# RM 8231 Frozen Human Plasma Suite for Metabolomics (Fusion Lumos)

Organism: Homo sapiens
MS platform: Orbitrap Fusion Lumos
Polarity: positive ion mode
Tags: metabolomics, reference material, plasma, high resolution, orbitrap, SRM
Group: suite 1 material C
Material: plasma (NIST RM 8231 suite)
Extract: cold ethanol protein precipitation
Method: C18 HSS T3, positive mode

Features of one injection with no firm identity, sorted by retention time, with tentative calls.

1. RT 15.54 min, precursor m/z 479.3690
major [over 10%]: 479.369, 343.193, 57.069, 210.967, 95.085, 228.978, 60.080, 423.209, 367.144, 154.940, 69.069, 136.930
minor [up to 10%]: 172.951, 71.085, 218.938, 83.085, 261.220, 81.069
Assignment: Low-mass fragments fit 95.085 C7H11+, 83.085 C6H11+, 81.069 C6H9+, 71.085 C5H11+, 69.069 C5H9+, 60.080 C3H10N+, 57.069 C4H9+.

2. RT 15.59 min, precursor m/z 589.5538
major [over 10%]: 81.069 [C6H9+], 95.085 [C7H11+], 307.299 [C21H39O+], 67.054 [C5H7+], 69.069 [C5H9+], 57.069 [C4H9+], 83.085 [C6H11+], 55.054 [C4H7+], 121.100 [C9H13+], 109.100 [C8H13+], 69.033 [C4H5O+], 93.069 [C7H9+], 135.116 [C10H15+], 97.100 [C7H13+], 97.064 [C6H9O+], 71.085 [C5H11+], 79.054 [C6H7+], 107.085 [C8H11+]
Assignment: Ion C39H73O3+, likely [M+H]+ of C39H72O3; structure open.
Structure candidates for C39H72O3 [M+H]+, most likely first: CCCCCCCCC=CCCCCCCCC(=O)CCCOC(=O)CCCCCCCC=CCCCCCCCC (in silico), p=12%; 19-(hydroxymethyl)octatriaconta-9,29-diene-18,21-dione, CCCCCCCCC=CCCCCCCCC(=O)CC(CO)C(=O)CCCCCCCC=CCCCCCCCC, p=7%; CCCCCCCCC=CCCCCCCCC(=O)C(C)(CO)C(=O)CCCCCCCC=CCCCCCCCC, p=6%; other, p=75%

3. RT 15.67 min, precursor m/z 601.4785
major [over 10%]: 95.085 [C7H11+], 81.069 [C6H9+], 67.054 [C5H7+], 69.069 [C5H9+], 109.100 [C8H13+], 83.085 [C6H11+], 55.054 [C4H7+], 93.069 [C7H9+], 121.100 [C9H13+], 97.100 [C7H13+], 57.069 [C4H9+], 107.085 [C8H11+], 79.054 [C6H7+], 123.116 [C9H15+], 135.116 [C10H15+], 71.085 [C5H11+], 149.132 [C11H17+], 133.100 [C10H13+]
Assignment: Ion formula probably C36H66NaO5+.

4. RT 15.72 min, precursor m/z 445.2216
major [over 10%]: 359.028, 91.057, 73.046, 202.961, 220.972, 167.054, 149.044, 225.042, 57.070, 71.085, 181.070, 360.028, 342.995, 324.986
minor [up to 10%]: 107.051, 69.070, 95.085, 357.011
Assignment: Likely siloxane background ion.

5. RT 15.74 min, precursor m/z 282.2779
major [over 10%]: 282.278 [precursor], 134.095
minor [up to 10%]: 57.069 [C4H9+], 55.054 [C4H7+], 69.069 [C5H9+], 264.267 [C18H34N+ loss of H2O], 56.049 [C3H6N+], 83.085 [C6H11+], 67.054 [C5H7+], 81.069 [C6H9+], 95.085 [C7H11+], 252.267 [C17H34N+ loss of CH2O], 86.059 [C4H8NO+], 211.134, 79.053 [C6H7+], 71.085 [C5H11+], 82.064 [C5H8N+], 93.069 [C7H9+]
Assignment: Ion formula C18H36NO+; adduct and structure open.

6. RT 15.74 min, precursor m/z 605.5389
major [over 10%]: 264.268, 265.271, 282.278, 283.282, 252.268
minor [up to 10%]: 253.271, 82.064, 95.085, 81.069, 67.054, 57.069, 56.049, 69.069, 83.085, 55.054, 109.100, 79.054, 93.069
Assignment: Ion formula probably C39H71O4+. The selected precursor is its M+2 isotope peak.

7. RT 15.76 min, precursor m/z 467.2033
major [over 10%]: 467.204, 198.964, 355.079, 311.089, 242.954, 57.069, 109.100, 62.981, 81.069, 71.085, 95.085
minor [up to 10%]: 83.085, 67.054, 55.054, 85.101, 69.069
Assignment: Low-mass fragments fit 109.100 C8H13+, 95.085 C7H11+, 85.101 C6H13+, 83.085 C6H11+, 81.069 C6H9+, 71.085 C5H11+, 69.069 C5H9+, 67.054 C5H7+, 57.069 C4H9+, 55.054 C4H7+. Ranked ion formulas (unconfirmed): C19H35N2O9S+ 0.15.

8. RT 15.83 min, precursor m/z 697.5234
major [over 10%]: 514.458 [C34H60NO2+], 86.096 [C5H12N+], 146.981 [C2H5NaO4P+], 638.450 [C34H66NNaO6P+ loss of C3H9N]
minor [up to 10%]: 71.072, 697.523 [precursor], 474.466, 280.262, 56.049, 69.069, 492.476, 252.231, 67.054, 83.085, 81.069, 95.085, 236.236, 93.069
Assignment: Probably SM 32:1;O2, C37H75N2O6P, as [M+Na]+.

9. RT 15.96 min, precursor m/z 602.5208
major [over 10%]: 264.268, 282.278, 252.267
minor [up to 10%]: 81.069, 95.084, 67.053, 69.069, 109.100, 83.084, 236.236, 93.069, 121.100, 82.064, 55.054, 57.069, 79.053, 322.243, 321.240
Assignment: Low-mass fragments fit 95.084 C7H11+, 81.069 C6H9+, 67.053 C5H7+.

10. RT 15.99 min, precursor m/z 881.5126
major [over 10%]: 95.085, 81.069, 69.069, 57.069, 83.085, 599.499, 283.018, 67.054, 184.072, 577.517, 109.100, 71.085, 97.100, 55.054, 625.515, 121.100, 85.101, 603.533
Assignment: Low-mass fragments fit 121.100 C9H13+, 109.100 C8H13+, 97.100 C7H13+, 95.085 C7H11+, 85.101 C6H13+, 83.085 C6H11+, 81.069 C6H9+, 71.085 C5H11+, 69.069 C5H9+, 67.054 C5H7+, 57.069 C4H9+, 55.054 C4H7+.

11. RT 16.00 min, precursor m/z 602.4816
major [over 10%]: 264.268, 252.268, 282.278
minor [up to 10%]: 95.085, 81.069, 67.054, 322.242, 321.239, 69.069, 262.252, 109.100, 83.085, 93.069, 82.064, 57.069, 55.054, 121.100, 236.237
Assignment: Low-mass fragments fit 95.085 C7H11+, 81.069 C6H9+, 69.069 C5H9+, 67.054 C5H7+.

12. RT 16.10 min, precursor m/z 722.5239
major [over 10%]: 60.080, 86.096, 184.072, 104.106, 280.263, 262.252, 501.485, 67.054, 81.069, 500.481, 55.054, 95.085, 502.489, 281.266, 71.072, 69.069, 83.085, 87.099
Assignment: Low-mass fragments fit 104.106 C5H14NO+, 95.085 C7H11+, 86.096 C5H12N+, 83.085 C6H11+, 81.069 C6H9+, 69.069 C5H9+, 67.054 C5H7+, 60.080 C3H10N+, 55.054 C4H7+.

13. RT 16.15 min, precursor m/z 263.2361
major [over 10%]: 81.069 [C6H9+], 95.085 [C7H11+], 67.054 [C5H7+], 82.065, 93.069 [C7H9+], 55.054 [C4H7+], 69.069 [C5H9+], 109.101 [C8H13+], 79.054 [C6H7+], 57.070 [C4H9+], 83.068, 107.085 [C8H11+], 91.054 [C7H7+], 133.101 [C10H13+], 119.085 [C9H11+], 108.080, 121.100 [C9H13+], 161.132 [C12H17+]
Assignment: Ion formula C18H31O+; adduct and structure open.

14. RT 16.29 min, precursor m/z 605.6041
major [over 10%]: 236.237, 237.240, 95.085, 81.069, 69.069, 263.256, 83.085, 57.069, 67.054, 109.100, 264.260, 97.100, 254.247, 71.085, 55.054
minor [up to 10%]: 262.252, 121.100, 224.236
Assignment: Tentatively the lipid Cer 40:1;O2 (C40H79NO3, [M+H-H2O]+). The selected precursor is its M+1 isotope peak.

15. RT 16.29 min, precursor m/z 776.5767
major [over 10%]: 184.073 [C5H15NO4P+], 86.096 [C5H12N+], 185.076
minor [up to 10%]: 124.999 [C2H6O4P+], 60.080, 186.077, 104.106, 87.099, 71.072, 98.983, 146.981
Assignment: Ion C42H83NO9P+, likely [M+H]+ of C42H82NO9P; structure open.

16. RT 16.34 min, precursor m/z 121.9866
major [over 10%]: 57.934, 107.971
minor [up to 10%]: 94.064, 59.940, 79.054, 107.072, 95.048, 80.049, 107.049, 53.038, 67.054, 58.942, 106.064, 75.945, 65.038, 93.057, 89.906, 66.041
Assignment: No annotation.

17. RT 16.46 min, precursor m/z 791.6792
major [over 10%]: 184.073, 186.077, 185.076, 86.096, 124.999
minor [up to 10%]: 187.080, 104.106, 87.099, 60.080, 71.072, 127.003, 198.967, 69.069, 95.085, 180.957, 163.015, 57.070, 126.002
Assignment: Low-mass fragments fit 104.106 C5H14NO+, 86.096 C5H12N+, 60.080 C3H10N+.

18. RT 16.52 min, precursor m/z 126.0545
major [over 10%]: 80.049 [C5H6N+ loss of CH2O2], 126.054 [precursor], 108.044 [C6H6NO+ loss of H2O], 61.927, 84.044 [C4H6NO+ loss of C2H2O], 56.049 [C3H6N+ loss of C3H2O2], 53.038 [C4H5+ loss of C2H3NO2], 70.065 [C4H8N+ loss of C2O2], 83.072, 55.054 [C4H7+ loss of C2HNO2], 98.059 [C5H8NO+ loss of CO], 98.984, 69.057
minor [up to 10%]: 68.049 [C4H6N+ loss of C2H2O2], 82.065 [C5H8N+ loss of CO2], 81.033 [C5H5O+ loss of CH3NO], 111.031, 55.018 [C3H3O+ loss of C3H5NO]
Assignment: Ion C6H8NO2+, likely [M+H]+ of C6H7NO2; structure open.
Structure candidates for C6H7NO2 [M+H]+, most likely first: 4-Aminocatechol, Nc1ccc(O)c(O)c1, p=8%; 4-iminocyclohexa-1,5-diene-1,3-diol, N=C1C=CC(O)=CC1O, p=4%; 3-aminobenzene-1,2-diol, Nc1cccc(O)c1O, p=3%; other, p=85%

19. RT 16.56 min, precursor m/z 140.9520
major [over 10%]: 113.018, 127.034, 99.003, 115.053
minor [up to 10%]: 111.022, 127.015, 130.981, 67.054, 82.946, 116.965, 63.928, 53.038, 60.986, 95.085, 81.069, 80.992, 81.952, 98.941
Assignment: Unassigned.

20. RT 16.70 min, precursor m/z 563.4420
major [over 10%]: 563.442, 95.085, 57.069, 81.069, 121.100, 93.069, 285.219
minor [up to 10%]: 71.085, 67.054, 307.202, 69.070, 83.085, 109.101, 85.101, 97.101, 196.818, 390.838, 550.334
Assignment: Low-mass fragments fit 121.100 C9H13+, 109.101 C8H13+, 97.101 C7H13+, 95.085 C7H11+, 93.069 C7H9+, 85.101 C6H13+, 83.085 C6H11+, 81.069 C6H9+, 71.085 C5H11+, 69.070 C5H9+, 67.054 C5H7+, 57.069 C4H9+. Ranked ion formulas (unconfirmed): C36H60NaO3+ 0.21.

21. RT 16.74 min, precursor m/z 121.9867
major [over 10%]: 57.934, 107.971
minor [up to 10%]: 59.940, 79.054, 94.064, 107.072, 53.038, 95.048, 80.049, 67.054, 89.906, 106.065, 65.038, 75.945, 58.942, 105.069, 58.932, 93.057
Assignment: Not annotated.

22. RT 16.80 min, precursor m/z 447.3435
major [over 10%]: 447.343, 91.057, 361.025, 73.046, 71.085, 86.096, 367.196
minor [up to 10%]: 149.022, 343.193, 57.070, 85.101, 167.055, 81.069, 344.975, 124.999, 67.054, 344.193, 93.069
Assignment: Low-mass fragments fit 86.096 C5H12N+, 85.101 C6H13+, 81.069 C6H9+, 71.085 C5H11+, 67.054 C5H7+, 57.070 C4H9+.

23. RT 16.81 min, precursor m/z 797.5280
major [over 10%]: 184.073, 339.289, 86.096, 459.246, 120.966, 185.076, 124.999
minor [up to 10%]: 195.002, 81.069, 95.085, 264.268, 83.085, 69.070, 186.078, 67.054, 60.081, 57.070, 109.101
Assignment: Low-mass fragments fit 86.096 C5H12N+, 81.069 C6H9+.

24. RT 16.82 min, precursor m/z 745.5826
major [over 10%]: 184.073 [C5H15NO4P+], 86.096 [C5H12N+], 185.076
minor [up to 10%]: 124.999 [C2H6O4P+], 60.080, 215.944, 104.106, 51.968, 301.182, 310.048, 224.941
Assignment: Ion formula probably C41H82N2O7P+. This ion alone may not settle the call.

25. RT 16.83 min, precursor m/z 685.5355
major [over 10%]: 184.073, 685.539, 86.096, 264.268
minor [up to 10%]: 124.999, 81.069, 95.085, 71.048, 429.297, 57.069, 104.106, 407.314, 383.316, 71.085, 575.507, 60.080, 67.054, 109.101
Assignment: Low-mass fragments fit 95.085 C7H11+, 86.096 C5H12N+, 81.069 C6H9+.
